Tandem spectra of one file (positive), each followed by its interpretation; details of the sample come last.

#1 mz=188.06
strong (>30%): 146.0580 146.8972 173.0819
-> Likely inorganic or metal-containing ion. This scan alone may not settle the call. Elutes at 524 s.

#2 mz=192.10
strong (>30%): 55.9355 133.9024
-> Likely inorganic or metal-containing ion. This scan alone may not settle the call. Elutes at 529 s.

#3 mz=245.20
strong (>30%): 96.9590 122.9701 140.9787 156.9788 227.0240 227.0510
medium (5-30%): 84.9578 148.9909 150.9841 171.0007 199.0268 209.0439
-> Likely inorganic or metal-containing ion. This scan alone may not settle the call. Elutes at 531 s.

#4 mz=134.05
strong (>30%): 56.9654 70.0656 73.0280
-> Likely inorganic or metal-containing ion. This scan alone may not settle the call. Elutes at 524 s.

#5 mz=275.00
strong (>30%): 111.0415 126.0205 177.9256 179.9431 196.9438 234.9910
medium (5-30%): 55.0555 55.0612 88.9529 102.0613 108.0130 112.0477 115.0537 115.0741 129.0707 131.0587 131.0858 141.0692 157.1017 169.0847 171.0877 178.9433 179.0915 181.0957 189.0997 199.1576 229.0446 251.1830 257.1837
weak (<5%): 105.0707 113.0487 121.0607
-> Likely inorganic or metal-containing ion. This scan alone may not settle the call. Elutes at 528 s.

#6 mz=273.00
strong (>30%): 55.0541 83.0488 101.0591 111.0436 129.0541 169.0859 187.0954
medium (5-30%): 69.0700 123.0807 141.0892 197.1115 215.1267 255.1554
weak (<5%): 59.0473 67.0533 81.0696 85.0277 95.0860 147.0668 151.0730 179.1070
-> Likely inorganic or metal-containing ion. This scan alone may not settle the call. Elutes at 528 s.

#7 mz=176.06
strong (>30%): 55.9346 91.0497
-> Likely inorganic or metal-containing ion. This scan alone may not settle the call. Elutes at 526 s.

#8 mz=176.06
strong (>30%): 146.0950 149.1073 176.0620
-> Likely inorganic or metal-containing ion. This scan alone may not settle the call. Elutes at 529 s.

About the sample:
Organism or sample type: Mus musculus
Instrument: ABI Sciex 5600 TripleTOF
Study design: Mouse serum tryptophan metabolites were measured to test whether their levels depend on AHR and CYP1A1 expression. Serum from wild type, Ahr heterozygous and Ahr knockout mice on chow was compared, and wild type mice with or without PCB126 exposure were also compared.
Sample metadata: treatment: none (chow diet); material: serum; genotype: Ahr heterozygous (Ahr+/-); chromatography: Reversed phase; ACQUITY UPLC BEH C18 (100 x 2.1mm,1.7um)
Study: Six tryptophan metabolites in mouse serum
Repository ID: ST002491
